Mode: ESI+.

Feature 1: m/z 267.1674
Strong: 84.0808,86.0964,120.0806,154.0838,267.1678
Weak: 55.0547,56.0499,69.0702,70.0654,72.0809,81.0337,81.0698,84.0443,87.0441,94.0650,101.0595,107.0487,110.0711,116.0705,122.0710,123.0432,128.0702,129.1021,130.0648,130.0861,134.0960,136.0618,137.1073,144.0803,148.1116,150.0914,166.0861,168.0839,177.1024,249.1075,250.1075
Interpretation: [M+Na]+ of C12H24N2O3; a weak lead is Leucylleucine, CC(C)CC(N)C(=O)NC(CC(C)C)C(=O)O or something close to it. Class: Carboxylic acids and derivatives. It comes off at 109 s.
Candidates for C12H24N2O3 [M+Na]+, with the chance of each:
- Isoleucylisoleucine, CCC(C)C(N)C(=O)NC(C(=O)O)C(C)CC, p=6%
- H-Ile-Leu-OH, CCC(C)C(N)C(=O)NC(CC(C)C)C(=O)O, p=4%
- Leucylleucine, CC(C)CC(N)C(=O)NC(CC(C)C)C(=O)O, p=4%
- none of these, p=86%
Assigned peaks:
- m/z 55.0547 C4H7+
- m/z 56.0499 C3H6N+
- m/z 69.0702 C5H9+ (loss of C7H15N2NaO3)
- m/z 70.0654 C4H8N+ (loss of C8H16NNaO3)
- m/z 72.0809 C4H10N+ (loss of C8H14NNaO3)
- m/z 81.0337 C5H5O+ (loss of C7H19N2NaO2)
- m/z 81.0698 C6H9+ (loss of C6H15N2NaO3)
- m/z 84.0443 C4H6NO+ (loss of C8H18NNaO2)
- m/z 84.0808 C5H10N+ (loss of C7H14NNaO3)
- m/z 86.0964 C5H12N+ (loss of C7H12NNaO3)
- m/z 87.0441 C4H7O2+ (loss of C8H17N2NaO)
- m/z 94.0650 C6H8N+ (loss of C6H16NNaO3)
- m/z 101.0595 C5H9O2+ (loss of C7H15N2NaO)
- m/z 107.0487 C7H7O+ (loss of C5H17N2NaO2)
- m/z 116.0705 C5H10NO2+ (loss of C7H14NNaO)
- m/z 120.0806 C8H10N+ (loss of C4H14NNaO3)
- m/z 123.0432 C7H7O2+ (loss of C5H17N2NaO)
- m/z 128.0702 C6H10NO2+ (loss of C6H14NNaO)
- m/z 129.1021 C6H13N2O+ (loss of C6H11NaO2)
- m/z 130.0648 C9H8N+ (loss of C3H16NNaO3)
- m/z 134.0960 C9H12N+ (loss of C3H12NNaO3)
- m/z 137.1073 C8H13N2+ (loss of C4H11NaO3)
- m/z 144.0803 C10H10N+ (loss of C2H14NNaO3)
- m/z 148.1116 C10H14N+ (loss of C2H10NNaO3)
- m/z 150.0914 C9H12NO+ (loss of C3H12NNaO2)
- m/z 154.0838 C6H13NNaO2+ (loss of C6H11NO)
- m/z 166.0861 C9H12NO2+ (loss of C3H12NNaO)
- m/z 267.1678 C12H24N2NaO3+ precursor

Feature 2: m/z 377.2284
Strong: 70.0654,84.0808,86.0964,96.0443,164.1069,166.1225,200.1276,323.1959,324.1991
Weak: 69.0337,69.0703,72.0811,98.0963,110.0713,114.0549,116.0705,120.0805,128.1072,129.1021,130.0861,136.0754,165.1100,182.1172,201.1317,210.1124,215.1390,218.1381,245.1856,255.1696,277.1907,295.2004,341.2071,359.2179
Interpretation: Likely formula C17H32N2O7 ([M+H]+, ion C17H33N2O7+). It comes off at 105 s.
Assigned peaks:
- m/z 69.0337 C4H5O+
- m/z 69.0703 C5H9+
- m/z 70.0654 C4H8N+
- m/z 72.0811 C4H10N+
- m/z 84.0808 C5H10N+
- m/z 86.0964 C5H12N+
- m/z 96.0443 C5H6NO+
- m/z 98.0963 C6H12N+
- m/z 114.0549 C5H8NO2+
- m/z 116.0705 C5H10NO2+
- m/z 120.0805 C8H10N+
- m/z 128.1072 C7H14NO+
- m/z 129.1021 C6H13N2O+
- m/z 136.0754 C8H10NO+
- m/z 164.1069 C10H14NO+
- m/z 166.1225 C10H16NO+
- m/z 182.1172 C10H16NO2+ (loss of C7H17NO5)
- m/z 200.1276 C10H18NO3+ (loss of C7H15NO4)
- m/z 215.1390 C10H19N2O3+ (loss of C7H14O4)
- m/z 218.1381 C10H20NO4+ (loss of C7H13NO3)
- m/z 245.1856 C12H25N2O3+ (loss of C5H8O4)
- m/z 255.1696 C13H23N2O3+ (loss of C4H10O4)
- m/z 277.1907 C16H25N2O2+ (loss of CH8O5)
- m/z 295.2004 C16H27N2O3+ (loss of CH6O4)
- m/z 323.1959 C17H27N2O4+ (loss of 3 H2O)
- m/z 341.2071 C17H29N2O5+ (loss of 2 H2O)
- m/z 359.2179 C17H31N2O6+ (loss of H2O)

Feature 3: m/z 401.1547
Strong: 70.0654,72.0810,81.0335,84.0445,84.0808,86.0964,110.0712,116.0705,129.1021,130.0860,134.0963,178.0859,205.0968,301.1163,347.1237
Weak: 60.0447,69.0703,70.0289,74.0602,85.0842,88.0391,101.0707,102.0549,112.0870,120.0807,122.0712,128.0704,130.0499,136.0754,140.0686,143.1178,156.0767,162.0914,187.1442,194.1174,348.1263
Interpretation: Losses from the precursor: 3 H2O to 347.1237. Low-mass fragments fit 134.0963 C9H12N+, 130.0499 C5H8NO3+, 120.0807 C8H10N+, 116.0705 C5H10NO2+, 102.0549 C4H8NO2+, 88.0391 C3H6NO2+, 86.0964 C5H12N+, 84.0808 C5H10N+, 84.0445 C4H6NO+, 74.0602 C3H8NO+, 72.0810 C4H10N+, 70.0654 C4H8N+, 70.0289 C3H4NO+, 60.0447 C2H6NO+. Tentative formulas, best first: C17H25N2O9+ 0.31. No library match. It comes off at 104 s.

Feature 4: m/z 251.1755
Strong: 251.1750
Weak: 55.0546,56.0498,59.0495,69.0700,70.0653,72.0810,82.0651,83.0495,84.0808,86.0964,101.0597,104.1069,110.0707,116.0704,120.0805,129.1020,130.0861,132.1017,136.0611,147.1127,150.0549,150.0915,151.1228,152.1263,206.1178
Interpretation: Best ion formula, uncertain: C14H23N2O2+. The call may need more than this one scan. It comes off at 103 s.
Assigned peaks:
- m/z 55.0546 C4H7+ (loss of C10H16N2O2)
- m/z 56.0498 C3H6N+ (loss of C11H17NO2)
- m/z 59.0495 C3H7O+ (loss of C11H16N2O)
- m/z 69.0700 C5H9+ (loss of C9H14N2O2)
- m/z 70.0653 C4H8N+ (loss of C10H15NO2)
- m/z 72.0810 C4H10N+ (loss of C10H13NO2)
- m/z 82.0651 C5H8N+ (loss of C9H15NO2)
- m/z 83.0495 C5H7O+ (loss of C9H16N2O)
- m/z 84.0808 C5H10N+ (loss of C9H13NO2)
- m/z 86.0964 C5H12N+ (loss of C9H11NO2)
- m/z 101.0597 C5H9O2+ (loss of C9H14N2)
- m/z 104.1069 C5H14NO+ (loss of C9H9NO)
- m/z 116.0704 C5H10NO2+ (loss of C9H13N)
- m/z 120.0805 C8H10N+ (loss of C6H13NO2)
- m/z 129.1020 C6H13N2O+ (loss of C8H10O)
- m/z 132.1017 C6H14NO2+ (loss of C8H9N)
- m/z 147.1127 C6H15N2O2+ (loss of C8H8)
- m/z 150.0549 C8H8NO2+ (loss of C6H15N)
- m/z 150.0915 C9H12NO+ (loss of C5H11NO)
- m/z 151.1228 C9H15N2+ (loss of C5H8O2)
- m/z 206.1178 C12H16NO2+ (loss of C2H7N)
- m/z 251.1750 C14H23N2O2+ precursor

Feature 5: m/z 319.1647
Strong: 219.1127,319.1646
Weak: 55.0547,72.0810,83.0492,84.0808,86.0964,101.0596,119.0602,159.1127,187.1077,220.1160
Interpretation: Best ion formula, uncertain: C17H23N2O4+. It comes off at 108 s.
Candidates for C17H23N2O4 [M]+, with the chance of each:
- O=C(O)CCCCn1c[n+](CCCCC(=O)O)c2ccccc21 (in silico), p=15%
- none of these, p=85%
Assigned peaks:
- m/z 55.0547 C4H7+
- m/z 72.0810 C4H10N+
- m/z 83.0492 C5H7O+
- m/z 84.0808 C5H10N+
- m/z 86.0964 C5H12N+
- m/z 101.0596 C5H9O2+
- m/z 119.0602 C7H7N2+
- m/z 159.1127 C7H15N2O2+ (loss of C10H8O2)
- m/z 187.1077 C8H15N2O3+ (loss of C9H8O)
- m/z 219.1127 C12H15N2O2+ (loss of C5H8O2)
- m/z 319.1646 C17H23N2O4+ precursor

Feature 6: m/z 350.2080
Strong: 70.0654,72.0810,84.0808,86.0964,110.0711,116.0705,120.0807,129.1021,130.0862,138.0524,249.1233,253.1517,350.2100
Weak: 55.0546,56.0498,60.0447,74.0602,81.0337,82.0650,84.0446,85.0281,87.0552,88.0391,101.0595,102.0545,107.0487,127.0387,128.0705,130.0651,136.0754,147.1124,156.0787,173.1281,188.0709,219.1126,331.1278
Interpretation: Low-mass fragments fit 147.1124 C6H15N2O2+, 130.0651 C9H8N+, 120.0807 C8H10N+, 116.0705 C5H10NO2+, 102.0545 C4H8NO2+, 88.0391 C3H6NO2+, 87.0552 C3H7N2O+, 86.0964 C5H12N+, 85.0281 C4H5O2+, 84.0808 C5H10N+, 84.0446 C4H6NO+, 72.0810 C4H10N+, 70.0654 C4H8N+, 60.0447 C2H6NO+, 56.0498 C3H6N+, 55.0546 C4H7+. No formula scored well. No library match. It comes off at 100 s.

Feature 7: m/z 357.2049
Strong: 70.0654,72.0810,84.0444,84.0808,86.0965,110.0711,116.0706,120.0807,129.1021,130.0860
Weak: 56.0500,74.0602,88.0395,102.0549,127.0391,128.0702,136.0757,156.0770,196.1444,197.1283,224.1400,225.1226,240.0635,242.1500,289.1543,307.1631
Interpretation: Low-mass fragments fit 120.0807 C8H10N+, 116.0706 C5H10NO2+, 102.0549 C4H8NO2+, 86.0965 C5H12N+, 84.0808 C5H10N+, 84.0444 C4H6NO+, 74.0602 C3H8NO+, 72.0810 C4H10N+, 70.0654 C4H8N+, 56.0500 C3H6N+. No formula scored well. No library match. It comes off at 106 s.

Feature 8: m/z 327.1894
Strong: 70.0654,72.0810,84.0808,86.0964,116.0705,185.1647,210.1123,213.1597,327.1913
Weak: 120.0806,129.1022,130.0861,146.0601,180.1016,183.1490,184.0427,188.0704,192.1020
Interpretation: Best ion formula, uncertain: C16H27N2O5+. It comes off at 105 s.
Assigned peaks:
- m/z 70.0654 C4H8N+
- m/z 72.0810 C4H10N+
- m/z 84.0808 C5H10N+
- m/z 86.0964 C5H12N+
- m/z 116.0705 C5H10NO2+
- m/z 120.0806 C8H10N+
- m/z 129.1022 C6H13N2O+ (loss of C10H14O4)
- m/z 146.0601 C9H8NO+ (loss of C7H19NO4)
- m/z 180.1016 C10H14NO2+ (loss of C6H13NO3)
- m/z 183.1490 C10H19N2O+ (loss of C6H8O4)
- m/z 185.1647 C10H21N2O+ (loss of C6H6O4)
- m/z 192.1020 C11H14NO2+ (loss of C5H13NO3)
- m/z 210.1123 C11H16NO3+ (loss of C5H11NO2)
- m/z 213.1597 C11H21N2O2+ (loss of C5H6O3)
- m/z 327.1913 C16H27N2O5+ precursor

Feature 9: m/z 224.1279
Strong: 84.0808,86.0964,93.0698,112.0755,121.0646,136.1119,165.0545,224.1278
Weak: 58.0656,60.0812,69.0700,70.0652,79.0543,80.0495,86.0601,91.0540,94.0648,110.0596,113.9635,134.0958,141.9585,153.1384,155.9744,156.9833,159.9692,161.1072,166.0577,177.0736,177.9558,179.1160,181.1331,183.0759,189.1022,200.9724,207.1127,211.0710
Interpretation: Best ion formula, uncertain: C12H18NO3+. It comes off at 108 s.
Assigned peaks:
- m/z 58.0656 C3H8N+ (loss of C9H10O3)
- m/z 60.0812 C3H10N+ (loss of C9H8O3)
- m/z 69.0700 C5H9+ (loss of C7H9NO3)
- m/z 70.0652 C4H8N+ (loss of C8H10O3)
- m/z 79.0543 C6H7+ (loss of C6H11NO3)
- m/z 80.0495 C5H6N+ (loss of C7H12O3)
- m/z 84.0808 C5H10N+ (loss of C7H8O3)
- m/z 86.0601 C4H8NO+ (loss of C8H10O2)
- m/z 86.0964 C5H12N+ (loss of C7H6O3)
- m/z 91.0540 C7H7+ (loss of C5H11NO3)
- m/z 93.0698 C7H9+ (loss of C5H9NO3)
- m/z 94.0648 C6H8N+ (loss of C6H10O3)
- m/z 110.0596 C6H8NO+ (loss of C6H10O2)
- m/z 112.0755 C6H10NO+ (loss of C6H8O2)
- m/z 121.0646 C8H9O+ (loss of C4H9NO2)
- m/z 134.0958 C9H12N+ (loss of C3H6O3)
- m/z 136.1119 C9H14N+ (loss of C3H4O3)
- m/z 165.0545 C9H9O3+ (loss of C3H9N)
- m/z 224.1278 C12H18NO3+ precursor

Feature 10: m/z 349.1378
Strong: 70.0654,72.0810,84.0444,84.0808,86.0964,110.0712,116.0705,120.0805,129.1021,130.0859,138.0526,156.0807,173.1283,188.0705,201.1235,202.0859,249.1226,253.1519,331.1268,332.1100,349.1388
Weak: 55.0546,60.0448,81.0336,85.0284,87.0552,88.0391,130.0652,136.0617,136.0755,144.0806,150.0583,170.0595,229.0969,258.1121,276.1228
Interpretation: Likely formula C17H20N2O6 ([M+H]+, ion C17H21N2O6+). It comes off at 102 s.
Assigned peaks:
- m/z 55.0546 C4H7+
- m/z 60.0448 C2H6NO+
- m/z 70.0654 C4H8N+
- m/z 72.0810 C4H10N+
- m/z 81.0336 C5H5O+
- m/z 84.0444 C4H6NO+
- m/z 84.0808 C5H10N+
- m/z 85.0284 C4H5O2+
- m/z 86.0964 C5H12N+
- m/z 87.0552 C3H7N2O+
- m/z 88.0391 C3H6NO2+
- m/z 116.0705 C5H10NO2+
- m/z 120.0805 C8H10N+
- m/z 129.1021 C6H13N2O+
- m/z 130.0652 C9H8N+
- m/z 136.0755 C8H10NO+
- m/z 144.0806 C10H10N+
- m/z 156.0807 C11H10N+ (loss of C6H11NO6)
- m/z 170.0595 C11H8NO+ (loss of C6H13NO5)
- m/z 188.0705 C11H10NO2+ (loss of C6H11NO4)
- m/z 201.1235 C9H17N2O3+ (loss of C8H4O3)
- m/z 202.0859 C12H12NO2+ (loss of C5H9NO4)
- m/z 229.0969 C13H13N2O2+ (loss of C4H8O4)
- m/z 249.1226 C13H17N2O3+ (loss of C4H4O3)
- m/z 258.1121 C15H16NO3+ (loss of C2H5NO3)
- m/z 276.1228 C15H18NO4+ (loss of C2H3NO2)
- m/z 331.1268 C17H19N2O5+ (loss of H2O)
- m/z 349.1388 C17H21N2O6+ precursor

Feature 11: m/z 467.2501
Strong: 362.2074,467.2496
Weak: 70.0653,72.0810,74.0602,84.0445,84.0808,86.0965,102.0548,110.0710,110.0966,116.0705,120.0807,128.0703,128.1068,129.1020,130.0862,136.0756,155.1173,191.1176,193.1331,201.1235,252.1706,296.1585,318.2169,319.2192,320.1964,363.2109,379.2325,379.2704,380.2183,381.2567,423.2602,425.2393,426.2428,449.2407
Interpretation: Best ion formula, uncertain: C22H35N4O7+. It comes off at 106 s.
Assigned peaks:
- m/z 70.0653 C4H8N+
- m/z 72.0810 C4H10N+
- m/z 74.0602 C3H8NO+
- m/z 84.0445 C4H6NO+
- m/z 84.0808 C5H10N+
- m/z 86.0965 C5H12N+
- m/z 102.0548 C4H8NO2+
- m/z 110.0710 C5H8N3+
- m/z 110.0966 C7H12N+
- m/z 116.0705 C5H10NO2+
- m/z 120.0807 C8H10N+
- m/z 128.0703 C6H10NO2+
- m/z 128.1068 C7H14NO+
- m/z 129.1020 C6H13N2O+
- m/z 136.0756 C8H10NO+
- m/z 155.1173 C8H15N2O+
- m/z 191.1176 C11H15N2O+
- m/z 193.1331 C11H17N2O+
- m/z 201.1235 C9H17N2O3+
- m/z 252.1706 C13H22N3O2+
- m/z 296.1585 C14H22N3O4+ (loss of C8H13NO3)
- m/z 318.2169 C18H28N3O2+ (loss of C4H7NO5)
- m/z 320.1964 C17H26N3O3+ (loss of C5H9NO4)
- m/z 362.2074 C19H28N3O4+ (loss of C3H7NO3)
- m/z 379.2325 C19H31N4O4+ (loss of C3H4O3)
- m/z 379.2704 C20H35N4O3+ (loss of C2O4)
- m/z 380.2183 C19H30N3O5+ (loss of C3H5NO2)
- m/z 423.2602 C21H35N4O5+ (loss of CO2)
- m/z 425.2393 C20H33N4O6+ (loss of C2H2O)
- m/z 449.2407 C22H33N4O6+ (loss of H2O)
- m/z 467.2496 C22H35N4O7+ precursor

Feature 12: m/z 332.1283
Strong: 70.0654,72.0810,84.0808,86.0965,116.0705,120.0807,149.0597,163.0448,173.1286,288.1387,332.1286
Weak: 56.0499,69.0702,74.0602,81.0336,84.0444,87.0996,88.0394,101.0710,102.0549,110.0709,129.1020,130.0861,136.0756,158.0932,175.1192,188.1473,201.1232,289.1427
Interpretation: Losses from the precursor: CO2 to 288.1387. Low-mass fragments fit 120.0807 C8H10N+, 116.0705 C5H10NO2+, 102.0549 C4H8NO2+, 88.0394 C3H6NO2+, 86.0965 C5H12N+, 84.0808 C5H10N+, 84.0444 C4H6NO+, 74.0602 C3H8NO+, 72.0810 C4H10N+, 70.0654 C4H8N+, 69.0702 C5H9+, 56.0499 C3H6N+. No formula scored well. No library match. It comes off at 101 s.

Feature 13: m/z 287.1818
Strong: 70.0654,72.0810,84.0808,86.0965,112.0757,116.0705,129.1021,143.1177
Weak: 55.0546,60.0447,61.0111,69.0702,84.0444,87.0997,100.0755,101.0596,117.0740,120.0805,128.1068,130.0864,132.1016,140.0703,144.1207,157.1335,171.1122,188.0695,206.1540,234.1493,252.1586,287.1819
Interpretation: Low-mass fragments fit 86.0965 C5H12N+, 84.0808 C5H10N+, 72.0810 C4H10N+, 70.0654 C4H8N+, 69.0702 C5H9+. No formula scored well. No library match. It comes off at 104 s.

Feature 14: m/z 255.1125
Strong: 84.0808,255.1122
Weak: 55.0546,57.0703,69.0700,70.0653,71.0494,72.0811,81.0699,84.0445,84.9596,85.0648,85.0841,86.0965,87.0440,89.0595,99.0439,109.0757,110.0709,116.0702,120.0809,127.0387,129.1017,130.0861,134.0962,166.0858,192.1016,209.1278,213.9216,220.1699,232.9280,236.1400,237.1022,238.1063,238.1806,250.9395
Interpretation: Best ion formula, uncertain: C15H15N2O2+. It comes off at 107 s.

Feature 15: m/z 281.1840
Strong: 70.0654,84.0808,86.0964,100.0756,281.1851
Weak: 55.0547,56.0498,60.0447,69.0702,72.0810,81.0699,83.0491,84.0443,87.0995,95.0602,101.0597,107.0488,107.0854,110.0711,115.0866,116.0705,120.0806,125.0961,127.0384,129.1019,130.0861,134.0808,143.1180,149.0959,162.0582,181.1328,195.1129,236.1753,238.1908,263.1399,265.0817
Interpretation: Best ion formula, uncertain: C15H25N2O3+. It comes off at 103 s.
Assigned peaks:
- m/z 55.0547 C4H7+
- m/z 56.0498 C3H6N+
- m/z 60.0447 C2H6NO+
- m/z 69.0702 C5H9+
- m/z 70.0654 C4H8N+
- m/z 72.0810 C4H10N+
- m/z 81.0699 C6H9+
- m/z 83.0491 C5H7O+ (loss of C10H18N2O2)
- m/z 84.0443 C4H6NO+ (loss of C11H19NO2)
- m/z 84.0808 C5H10N+ (loss of C10H15NO3)
- m/z 86.0964 C5H12N+ (loss of C10H13NO3)
- m/z 95.0602 C5H7N2+ (loss of C10H18O3)
- m/z 100.0756 C5H10NO+ (loss of C10H15NO2)
- m/z 101.0597 C5H9O2+ (loss of C10H16N2O)
- m/z 107.0488 C7H7O+ (loss of C8H18N2O2)
- m/z 107.0854 C8H11+ (loss of C7H14N2O3)
- m/z 115.0866 C5H11N2O+ (loss of C10H14O2)
- m/z 116.0705 C5H10NO2+ (loss of C10H15NO)
- m/z 120.0806 C8H10N+ (loss of C7H15NO3)
- m/z 125.0961 C8H13O+ (loss of C7H12N2O2)
- m/z 127.0384 C6H7O3+ (loss of C9H18N2)
- m/z 129.1019 C6H13N2O+ (loss of C9H12O2)
- m/z 134.0808 C5H12NO3+ (loss of C10H13N)
- m/z 143.1180 C7H15N2O+ (loss of C8H10O2)
- m/z 149.0959 C10H13O+ (loss of C5H12N2O2)
- m/z 181.1328 C10H17N2O+ (loss of C5H8O2)
- m/z 195.1129 C10H15N2O2+ (loss of C5H10O)
- m/z 281.1851 C15H25N2O3+ precursor

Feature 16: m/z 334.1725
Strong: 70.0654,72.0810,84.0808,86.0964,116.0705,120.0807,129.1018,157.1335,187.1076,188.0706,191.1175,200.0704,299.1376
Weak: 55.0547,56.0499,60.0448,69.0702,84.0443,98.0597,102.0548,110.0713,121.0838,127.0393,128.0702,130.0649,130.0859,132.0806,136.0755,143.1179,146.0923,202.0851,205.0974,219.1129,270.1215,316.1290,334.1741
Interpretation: [M+H]+ of C17H23N3O4; a weak lead is Ala-Phe-Pro, CC(N)C(=O)NC(Cc1ccccc1)C(=O)N1CCCC1C(=O)O or something close to it. It comes off at 102 s.
Candidates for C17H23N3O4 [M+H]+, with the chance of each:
- Ala-Phe-Pro, CC(N)C(=O)NC(Cc1ccccc1)C(=O)N1CCCC1C(=O)O, p=70%
- Phe-Ala-Pro, CC(NC(=O)C(N)Cc1ccccc1)C(=O)N1CCCC1C(=O)O, p=3%
- none of these, p=27%
Assigned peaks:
- m/z 55.0547 C4H7+
- m/z 56.0499 C3H6N+
- m/z 60.0448 C2H6NO+
- m/z 69.0702 C5H9+
- m/z 70.0654 C4H8N+
- m/z 72.0810 C4H10N+
- m/z 84.0443 C4H6NO+
- m/z 84.0808 C5H10N+
- m/z 86.0964 C5H12N+
- m/z 98.0597 C5H8NO+
- m/z 102.0548 C4H8NO2+
- m/z 110.0713 C5H8N3+
- m/z 116.0705 C5H10NO2+
- m/z 120.0807 C8H10N+
- m/z 127.0393 C6H7O3+
- m/z 128.0702 C6H10NO2+
- m/z 129.1018 C6H13N2O+
- m/z 130.0649 C9H8N+
- m/z 132.0806 C9H10N+
- m/z 136.0755 C8H10NO+ (loss of C9H14N2O3)
- m/z 143.1179 C7H15N2O+ (loss of C10H9NO3)
- m/z 146.0923 C5H12N3O2+ (loss of C12H12O2)
- m/z 157.1335 C8H17N2O+ (loss of C9H7NO3)
- m/z 187.1076 C8H15N2O3+ (loss of C9H9NO)
- m/z 188.0706 C11H10NO2+ (loss of C6H14N2O2)
- m/z 191.1175 C11H15N2O+ (loss of C6H9NO3)
- m/z 200.0704 C12H10NO2+ (loss of C5H14N2O2)
- m/z 202.0851 C12H12NO2+ (loss of C5H12N2O2)
- m/z 205.0974 C11H13N2O2+ (loss of C6H11NO2)
- m/z 219.1129 C12H15N2O2+ (loss of C5H9NO2)
- m/z 299.1376 C17H19N2O3+ (loss of H2O + NH3)
- m/z 334.1741 C17H24N3O4+ precursor

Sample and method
Species: Mus musculus
MS platform: Q Exactive
Study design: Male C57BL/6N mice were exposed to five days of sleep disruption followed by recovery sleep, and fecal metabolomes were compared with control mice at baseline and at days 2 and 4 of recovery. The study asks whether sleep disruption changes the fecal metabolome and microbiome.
Material: feces
Method: C18 UHPLC, Q Exactive, positive mode
Strain: C57BL/6N
Dataset: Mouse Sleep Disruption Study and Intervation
